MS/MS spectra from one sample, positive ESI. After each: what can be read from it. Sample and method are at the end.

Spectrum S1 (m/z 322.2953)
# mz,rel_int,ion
89.0598,100,
151.0966,79,C6H15O4+ loss of C11H25N
133.0860,27,
85.1013,22,C6H13+
305.2690,20,C17H37O4+ loss of NH3
107.0703,10,C4H11O3+
165.1122,3,
97.1013,2,
243.2320,2,
99.1168,2,
272.2458,2,
83.0857,2,
95.0855,1,
93.0700,1,
Interpretation: [M+NH4]+ of C17H36O4; a weak lead is 2-[2-(2-undecoxyethoxy)ethoxy]ethanol, CCCCCCCCCCCOCCOCCOCCO or something close to it. Class: Organooxygen compounds. Estimated probability 0.69. Retention time: 644 s.
Structure candidates for C17H36O4 [M+NH4]+, most likely first: 2-[2-(2-undecoxyethoxy)ethoxy]ethanol, CCCCCCCCCCCOCCOCCOCCO (69%); 2-[2-[2-(9-methyldecoxy)ethoxy]ethoxy]ethanol, CC(C)CCCCCCCCOCCOCCOCCO (7%); other (24%)

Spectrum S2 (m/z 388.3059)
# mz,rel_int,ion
243.1957,100,C14H27O3+ loss of C7H15NO2
101.0598,80,C5H9O2+
117.0547,22,C5H9O3+
81.0701,21,C6H9+
93.0700,15,C7H9+
388.3032,14,C21H42NO5+ (precursor)
95.0856,14,C7H11+
261.2062,12,C14H29O4+ loss of C7H13NO
109.1012,11,C8H13+
83.0494,11,C5H7O+
107.0856,10,C8H11+
137.1326,10,C10H17+
133.1012,9,C10H13+
121.1013,9,C9H13+
151.1119,7,C10H15O+
135.1170,6,C10H15+
255.1953,6,C15H27O3+ loss of C6H15NO2
237.1849,6,
85.0649,6,C5H9O+
99.0805,6,C6H11O+
153.0911,5,C9H13O2+
209.1539,5,C13H21O2+ loss of C8H21NO3
Interpretation: Best ion formula, uncertain: C21H42NO5+. Estimated probability 0.75. Retention time: 641 s.

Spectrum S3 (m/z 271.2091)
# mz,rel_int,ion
271.2091,100,C16H31OS+ (precursor)
95.0856,14,C7H11+ loss of C9H20OS
109.1012,12,C8H13+ loss of C8H18OS
81.0701,10,C6H9+ loss of C10H22OS
83.0857,8,C6H11+ loss of C10H20OS
123.1169,7,C9H15+ loss of C7H16OS
97.1012,7,C7H13+ loss of C9H18OS
77.0058,5,C2H5OS+ loss of C14H26
111.1169,4,C8H15+ loss of C8H16OS
137.1325,4,C10H17+ loss of C6H14OS
221.2266,3,C16H29+ loss of H2OS
147.0838,3,C7H15OS+ loss of C9H16
91.0213,3,C3H7OS+ loss of C13H24
133.0683,3,C6H13OS+ loss of C10H18
151.1483,2,C11H19+ loss of C5H12OS
125.1325,2,C9H17+ loss of C7H14OS
165.1638,2,C12H21+ loss of C4H10OS
105.0370,2,C4H9OS+ loss of C12H22
119.0527,2,C5H11OS+ loss of C11H20
161.0994,1,C8H17OS+ loss of C8H14
87.0264,1,C4H7S+ loss of C12H24O
107.0856,1,C8H11+ loss of C8H20OS
Interpretation: Likely formula C16H30OS ([M+H]+, ion C16H31OS+). Estimated probability 0.88. Retention time: 638 s.

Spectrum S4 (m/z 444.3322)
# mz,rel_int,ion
315.1804,100,C16H27O6+ from *c1ccc(OCCOCCOCCOCCOCCO)cc1
89.0598,69,
121.0648,66,C8H9O+
133.0859,52,
165.0910,48,C10H13O2+
427.3055,29,C24H43O6+ loss of NH3
209.1172,19,C12H17O3+
277.2163,18,
233.1901,18,C16H25O+ from *CCOc1ccc(C(C)(C)CC(C)(C)C)cc1
163.0754,15,C10H11O2+
147.0804,12,C10H11O+
93.0699,10,C7H9+
177.1122,8,
81.0701,7,C6H9+
257.2112,6,C15H29O3+ loss of C9H17NO3
95.0492,5,C6H7O+
227.1278,5,C12H19O4+
105.0336,4,C7H5O+
95.0855,4,C7H11+
107.0855,4,C8H11+
271.1543,4,
119.0856,4,
Interpretation: [M+NH4]+ of C24H42O6, probably CC(C)(C)CC(C)(C)c1ccc(OCCOCCOCCOCCOCCO)cc1. Class: Benzene and substituted derivatives. Estimated probability 0.75. Retention time: 647 s.
Structure candidates for C24H42O6 [M+NH4]+, most likely first: CC(C)(C)CC(C)(C)c1ccc(OCCOCCOCCOCCOCCO)cc1 (75%); other (25%)

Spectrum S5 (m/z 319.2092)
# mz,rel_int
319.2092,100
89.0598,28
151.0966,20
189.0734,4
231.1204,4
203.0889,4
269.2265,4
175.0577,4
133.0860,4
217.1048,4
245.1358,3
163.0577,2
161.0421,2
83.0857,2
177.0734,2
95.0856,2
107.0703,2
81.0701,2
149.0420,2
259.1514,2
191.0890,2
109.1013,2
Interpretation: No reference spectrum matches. Formula: undetermined. By mass alone: 151.0966 C6H15O4+, 109.1013 C8H13+, 107.0703 C4H11O3+, 95.0856 C7H11+, 89.0598 C4H9O2+, 83.0857 C6H11+, 81.0701 C6H9+. Retention time: 654 s.

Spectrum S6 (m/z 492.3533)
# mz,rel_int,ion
111.1169,100,C8H15+
99.0442,63,C5H7O2+
115.0755,22,C6H11O2+
199.1694,16,C12H23O2+
93.0700,11,C7H9+
83.0494,10,C5H7O+
107.0855,10,C8H11+
95.0856,9,C7H11+
81.0702,9,C6H9+
85.0650,9,C5H9O+
133.1014,8,C10H13+
89.0599,8,C4H9O2+
129.1274,8,C8H17O+
101.0598,7,C5H9O2+
156.1022,7,C8H14NO2+
109.1013,7,C8H13+
149.0962,7,C10H13O+
119.0858,6,C9H11+
109.0650,6,C7H9O+
128.1069,6,
105.0700,6,C8H9+
151.1119,6,C10H15O+
Interpretation: Best ion formula, uncertain: C25H50NO8+. Estimated probability 0.73. Retention time: 654 s.

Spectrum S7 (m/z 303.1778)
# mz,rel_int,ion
303.1773,100,C11H23N6O4+ (precursor)
175.0576,11,
229.1046,10,C7H13N6O3+ loss of C4H10O
189.0733,10,
215.0891,8,C6H11N6O3+ loss of C5H12O
246.9808,8,
95.0855,7,C7H11+
81.0701,7,C6H9+
243.1201,7,C8H15N6O3+ loss of C3H8O
161.0420,6,
203.0889,6,
109.1012,6,
285.2215,5,
201.0732,5,
245.9775,4,
123.1168,3,
286.1755,2,C11H22N6O3+•
217.1047,2,C6H13N6O3+ loss of C5H10O
187.0577,2,
107.0855,2,
285.1634,2,
163.0576,2,
Interpretation: Best ion formula, uncertain: C11H23N6O4+. The call may need more than this one scan. Estimated probability 0.58. Retention time: 636 s.

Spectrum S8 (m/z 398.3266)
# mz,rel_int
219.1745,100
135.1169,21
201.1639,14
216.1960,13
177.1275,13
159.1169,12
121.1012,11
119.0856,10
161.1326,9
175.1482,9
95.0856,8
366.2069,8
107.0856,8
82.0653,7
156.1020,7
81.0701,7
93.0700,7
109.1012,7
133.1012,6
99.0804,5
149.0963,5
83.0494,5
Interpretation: Best ion formula, uncertain: C23H44NO4+. Retention time: 649 s.

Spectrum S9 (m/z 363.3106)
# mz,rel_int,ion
89.0598,100,
133.0860,49,
195.1228,48,C8H19O5+ loss of C12H24
151.1118,44,C10H15O+
85.1013,43,C6H13+
93.0699,12,C7H9+
95.0856,11,C7H11+
277.2165,10,
81.0700,9,C6H9+
177.1124,9,
151.0968,8,C6H15O4+
107.0855,8,C8H11+
109.1012,7,C8H13+
363.3101,7,C20H43O5+ (precursor)
121.1012,7,C9H13+
107.0703,7,C4H11O3+
97.1012,6,C7H13+
111.1169,6,C8H15+
119.0856,5,C9H11+
83.0857,5,C6H11+
165.1273,5,C11H17O+ loss of C9H26O4
159.1170,5,C12H15+
Interpretation: [M+H]+ of C20H42O5; a weak lead is 3,6,9,12-Tetraoxatetracosan-1-ol, CCCCCCCCCCCCOCCOCCOCCOCCO or something close to it. Class: Organooxygen compounds. Estimated probability 0.57. Retention time: 646 s.
Structure candidates for C20H42O5 [M+H]+, most likely first: 3,6,9,12-Tetraoxatetracosan-1-ol, CCCCCCCCCCCCOCCOCCOCCOCCO (30%); 2-[2-[2-[2-(3-methylundecoxy)ethoxy]ethoxy]ethoxy]ethanol, CCCCCCCCC(C)CCOCCOCCOCCOCCO (3%); other (67%)

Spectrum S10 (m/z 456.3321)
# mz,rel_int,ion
456.3325,100,C25H46NO6+ (precursor)
149.0963,18,C10H13O+
163.0755,17,C10H11O2+
167.1069,15,C10H15O2+
117.0547,13,C5H9O3+
131.0856,13,C10H11+
107.0856,13,C8H11+
156.1021,12,C8H14NO2+
81.0701,9,C6H9+
105.0699,9,C8H9+
95.0855,9,C7H11+
277.0087,8,
93.0700,8,C7H9+
165.0912,8,C10H13O2+
121.1011,7,C9H13+
109.1011,6,C8H13+
295.0197,6,
109.0650,6,C7H9O+
119.0856,6,C9H11+
105.0336,6,C7H5O+
299.1494,6,C15H23O6+ loss of C10H23N
123.0804,5,C8H11O+
Interpretation: Best ion formula, uncertain: C25H46NO6+. Estimated probability 0.57. Retention time: 650 s.

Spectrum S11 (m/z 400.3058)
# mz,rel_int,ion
271.1542,100,C14H23O5+ loss of C8H19N
121.0648,60,C8H9O+
89.0598,41,
165.0911,40,C10H13O2+
133.0860,21,
93.0699,14,C7H9+
209.1172,11,C12H17O3+ loss of C10H25NO2
383.2801,9,C22H39O5+ loss of NH3
81.0701,9,C6H9+
133.1012,8,C10H13+
147.0805,8,C10H11O+
135.1169,7,C10H15+
175.1482,6,C13H19+
107.0855,6,C8H11+
109.1013,6,C8H13+
95.0855,6,C7H11+
277.2167,5,
233.1902,5,
177.1123,5,
119.0856,5,C9H11+
159.1169,5,C12H15+
85.0650,4,C5H9O+
Interpretation: [M+NH4]+ of C22H38O5; a weak lead is Triton X-45(n=4), CC(C)(C)CC(C)(C)c1ccc(OCCOCCOCCOCCO)cc1 or something close to it. Estimated probability 0.51. Retention time: 648 s.
Structure candidates for C22H38O5 [M+NH4]+, most likely first: Triton X-45(n=4), CC(C)(C)CC(C)(C)c1ccc(OCCOCCOCCOCCO)cc1 (35%); other (65%)

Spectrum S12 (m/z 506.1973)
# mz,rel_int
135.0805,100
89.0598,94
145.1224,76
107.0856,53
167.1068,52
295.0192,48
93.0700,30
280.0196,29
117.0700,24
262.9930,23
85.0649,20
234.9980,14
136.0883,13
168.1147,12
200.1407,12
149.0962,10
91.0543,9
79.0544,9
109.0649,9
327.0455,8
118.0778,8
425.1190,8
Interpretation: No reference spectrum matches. Formula: undetermined. By mass alone: 167.1068 C10H15O2+, 149.0962 C10H13O+, 145.1224 C8H17O2+, 135.0805 C9H11O+, 117.0700 C9H9+, 109.0649 C7H9O+, 107.0856 C8H11+, 93.0700 C7H9+, 91.0543 C7H7+, 89.0598 C4H9O2+, 85.0649 C5H9O+, 79.0544 C6H7+. Retention time: 652 s.

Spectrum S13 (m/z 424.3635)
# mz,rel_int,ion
89.0598,100,
133.0860,69,
239.1490,43,C10H23O6+ loss of C12H27N
407.3370,38,C22H47O6+ loss of NH3
85.1013,30,C6H13+
177.1122,14,
366.4095,6,
151.0966,5,C6H15O4+
111.1169,5,C8H15+
97.1012,5,C7H13+
195.1228,5,C8H19O5+
212.2374,4,C14H30N+
99.1169,4,
172.9557,4,
257.2476,2,
83.0857,2,
107.0703,2,
93.0700,2,
87.0442,2,
95.0856,2,
107.0854,2,
301.2735,2,
Interpretation: Likely Laureth-5, CCCCCCCCCCCCOCCOCCOCCOCCOCCO or a close isomer (C22H46O6, [M+NH4]+). Class: Organooxygen compounds. Estimated probability 0.81. Retention time: 644 s.
Structure candidates for C22H46O6 [M+NH4]+, most likely first: Laureth-5, CCCCCCCCCCCCOCCOCCOCCOCCOCCO (81%); other (19%)

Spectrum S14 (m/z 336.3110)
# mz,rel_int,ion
151.0966,100,C6H15O4+ loss of C12H27N
89.0598,76,
85.1013,39,C6H13+
319.2845,29,C18H39O4+ loss of NH3
133.0860,25,
107.0703,4,C4H11O3+
111.1169,4,
295.2092,4,
99.1169,3,
97.1012,2,
117.0547,2,
83.0857,2,
93.0700,2,
172.1119,2,
113.1325,2,
131.0494,1,
171.1380,1,
159.0439,1,
81.0700,1,
Interpretation: Likely Triethylene Glycol Monododecyl Ether, CCCCCCCCCCCCOCCOCCOCCO or a close isomer (C18H38O4, [M+NH4]+). Class: Organooxygen compounds. Estimated probability 0.72. Retention time: 645 s.
Structure candidates for C18H38O4 [M+NH4]+, most likely first: Triethylene Glycol Monododecyl Ether, CCCCCCCCCCCCOCCOCCOCCO (72%); 2-[2-[2-(10-methylundecoxy)ethoxy]ethoxy]ethanol, CC(C)CCCCCCCCCOCCOCCOCCO (6%); 2-[2-[2-(3-methylundecoxy)ethoxy]ethoxy]ethanol, CCCCCCCCC(C)CCOCCOCCOCCO (5%); 2-[2-[2-(9-methylundecoxy)ethoxy]ethoxy]ethanol, CCC(C)CCCCCCCCOCCOCCOCCO (4%); 2-[2-[2-(5-methylundecoxy)ethoxy]ethoxy]ethanol, CCCCCCC(C)CCCCOCCOCCOCCO (3%); other (10%)

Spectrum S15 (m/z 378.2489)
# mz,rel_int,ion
129.0182,100,C5H5O4+
185.0809,65,C9H13O4+ loss of C9H23NO3
259.1541,14,C13H23O5+ loss of C5H13NO2
157.0133,8,C6H5O5+
111.0076,4,C5H3O3+
139.0026,4,
101.0597,3,
89.0598,3,
195.1227,3,
111.0804,3,
111.1169,2,
97.1012,2,
93.0699,2,
133.0858,2,
127.0755,2,
95.0855,2,
361.2950,1,
153.1275,1,
135.1168,1,
133.1011,1,
81.0701,1,
83.0856,1,
Interpretation: [M+NH4]+ of C18H32O7, probably Tributyl citrate, CCCCOC(=O)CC(O)(CC(=O)OCCCC)C(=O)OCCCC. Estimated probability 0.76. Retention time: 637 s.
Structure candidates for C18H32O7 [M+NH4]+, most likely first: Tributyl citrate, CCCCOC(=O)CC(O)(CC(=O)OCCCC)C(=O)OCCCC (76%); tris(2-methylpropyl) 2-hydroxypropane-1,2,3-tricarboxylate, CC(C)COC(=O)CC(O)(CC(=O)OCC(C)C)C(=O)OCC(C)C (4%); other (20%)

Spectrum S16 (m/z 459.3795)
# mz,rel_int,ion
243.1957,100,C14H27O3+
414.3215,18,C23H44NO5+ loss of C2H7N
130.1228,16,C7H16NO+
230.1753,15,C12H24NO3+
156.1021,14,C8H14NO2+
174.1490,11,C9H20NO2+
397.2951,7,
93.0700,6,C7H9+
81.0701,6,C6H9+
107.0856,5,C8H11+
288.2172,5,C15H30NO4+ loss of C10H21NO
135.0804,5,C9H11O+
172.1333,5,C9H18NO2+
89.0598,5,
153.0911,5,C9H13O2+
121.0649,4,C8H9O+
85.0650,4,C5H9O+
109.1013,4,C8H13+
95.0856,4,C7H11+
145.1223,4,C8H17O2+
99.0805,4,C6H11O+
157.1050,4,
Interpretation: Best ion formula, uncertain: C25H51N2O5+. Estimated probability 0.52. Retention time: 642 s.

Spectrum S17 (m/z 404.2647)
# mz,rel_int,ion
113.0597,100,C6H9O2+
243.1956,16,C14H27O3+ loss of C6H11NO4
369.2642,11,
81.0701,6,C6H9+
111.1169,5,C8H15+
95.0856,4,C7H11+
93.0699,4,C7H9+
156.1020,4,
109.1013,3,
107.0855,3,
133.1012,3,
225.1482,2,
151.1117,2,
139.1117,2,
121.1012,2,
85.0650,2,
165.1274,2,
141.0910,2,
99.0805,2,
199.1692,2,
95.0491,2,
119.0856,2,
Interpretation: Best ion formula, uncertain: C20H38NO7+. Estimated probability 0.58. Retention time: 640 s.

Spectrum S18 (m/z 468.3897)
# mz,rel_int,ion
89.0598,100,
133.0860,70,
451.3633,34,C24H51O7+ loss of NH3
283.1753,31,C12H27O7+ loss of C12H27N
85.1013,28,C6H13+
177.1122,22,
93.0699,20,C7H9+
151.1118,19,C10H15O+
133.1012,18,C10H13+
111.1169,6,C8H15+
97.1012,6,C7H13+
257.2477,4,C16H33O2+
239.1489,4,C10H23O6+
195.1228,4,
301.2738,4,
99.1169,4,
107.0855,3,
117.0910,3,
83.0857,3,
81.0701,3,
95.0856,3,
87.0442,3,
Interpretation: Likely formula C24H50O7 ([M+NH4]+, ion C24H54NO7+). Class: Organooxygen compounds. Estimated probability 0.79. Retention time: 643 s.
Structure candidates for C24H50O7 [M+NH4]+, most likely first: Hexaethylene glycol monododecyl ether, CCCCCCCCCCCCOCCOCCOCCOCCOCCOCCO (38%); CCCCCCCCCCC(C)OCCOCCOCCOCCOCCOCCO (in silico) (5%); other (57%)

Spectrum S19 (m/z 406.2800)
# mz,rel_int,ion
221.1174,100,C13H17O3+ loss of C7H23NO4
133.1012,99,C10H13+
129.0182,75,C5H5O4+
185.0809,61,C9H13O4+
105.0335,59,C7H5O+
280.0194,52,
93.0699,39,C7H9+
151.1118,37,C10H15O+
259.1542,22,C13H23O5+ loss of C7H17NO2
144.1384,22,
152.1070,19,C9H14NO+
107.0856,19,C8H11+
81.0701,19,C6H9+
251.0066,11,
135.1170,11,C10H15+
137.0962,10,C9H13O+
99.0805,10,C6H11O+
109.1012,10,C8H13+
95.0856,10,C7H11+
91.0542,10,C7H7+
371.2218,10,
135.0805,10,C9H11O+
Interpretation: Composition C20H40NO7+; not identified further. Class: Carboxylic acids and derivatives. A better scan would help confirm this. Estimated probability 0.98. Retention time: 637 s.

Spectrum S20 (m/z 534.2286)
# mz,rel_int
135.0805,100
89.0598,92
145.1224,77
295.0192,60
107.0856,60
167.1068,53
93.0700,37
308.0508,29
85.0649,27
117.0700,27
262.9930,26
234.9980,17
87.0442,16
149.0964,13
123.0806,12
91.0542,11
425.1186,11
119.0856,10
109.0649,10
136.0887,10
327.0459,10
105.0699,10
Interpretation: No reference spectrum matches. Formula: undetermined. By mass alone: 167.1068 C10H15O2+, 149.0964 C10H13O+, 145.1224 C8H17O2+, 135.0805 C9H11O+, 123.0806 C8H11O+, 119.0856 C9H11+, 117.0700 C9H9+, 109.0649 C7H9O+, 107.0856 C8H11+, 105.0699 C8H9+, 93.0700 C7H9+, 91.0542 C7H7+, 89.0598 C4H9O2+, 87.0442 C4H7O2+, 85.0649 C5H9O+. Retention time: 650 s.

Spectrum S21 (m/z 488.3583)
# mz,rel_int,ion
89.0598,100,
133.0859,72,
359.2066,69,C18H31O7+ from *c1ccc(OCCOCCOCCOCCOCCOCCO)cc1
121.0648,65,C8H9O+
165.0911,52,C10H13O2+
277.2164,43,
471.3319,39,C26H47O7+ loss of NH3
233.1901,32,C16H25O+ from *CCOc1ccc(C(C)(C)CC(C)(C)C)cc1
209.1172,19,C12H17O3+
177.1124,19,
147.0805,17,C10H11O+
87.0442,9,C4H7O2+
93.0699,9,C7H9+
321.2425,6,
271.1543,6,C14H23O5+
149.0961,5,C10H13O+
315.1807,5,C16H27O6+ loss of C10H23NO
135.0804,4,C9H11O+
488.3570,4,C26H50NO7+ (precursor)
163.1120,3,
191.1068,3,
119.0856,3,
Interpretation: [M+NH4]+ of C26H46O7, probably CC(C)(C)CC(C)(C)c1ccc(OCCOCCOCCOCCOCCOCCO)cc1. Class: Benzene and substituted derivatives. Estimated probability 0.78. Retention time: 639 s.
Structure candidates for C26H46O7 [M+NH4]+, most likely first: CC(C)(C)CC(C)(C)c1ccc(OCCOCCOCCOCCOCCOCCO)cc1 (78%); other (22%)

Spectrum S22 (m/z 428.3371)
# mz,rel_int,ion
257.2113,100,C15H29O3+ loss of C9H17NO2
243.1957,27,C14H27O3+ loss of C10H19NO2
174.1490,18,C9H20NO2+
141.1274,12,C9H17O+
81.0688,11,
271.1543,10,C14H23O5+ loss of C10H23N
99.0791,10,
428.3418,8,C24H46NO5+ (precursor)
161.0542,7,
93.0685,7,
109.0998,7,
121.0649,7,C8H9O+
89.0584,6,
95.0842,6,
165.0912,6,C10H13O2+
411.3134,5,
133.1012,5,C10H13+
137.0961,5,C9H13O+
107.0841,5,
139.1118,5,C9H15O+
288.2172,5,C15H30NO4+ loss of C9H16O
156.1385,4,C9H18NO+
Interpretation: Best ion formula, uncertain: C24H46NO5+. Estimated probability 0.82. Retention time: 648 s.

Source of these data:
Source given for the study: environmental samples
MS platform: Q Exactive
Preparation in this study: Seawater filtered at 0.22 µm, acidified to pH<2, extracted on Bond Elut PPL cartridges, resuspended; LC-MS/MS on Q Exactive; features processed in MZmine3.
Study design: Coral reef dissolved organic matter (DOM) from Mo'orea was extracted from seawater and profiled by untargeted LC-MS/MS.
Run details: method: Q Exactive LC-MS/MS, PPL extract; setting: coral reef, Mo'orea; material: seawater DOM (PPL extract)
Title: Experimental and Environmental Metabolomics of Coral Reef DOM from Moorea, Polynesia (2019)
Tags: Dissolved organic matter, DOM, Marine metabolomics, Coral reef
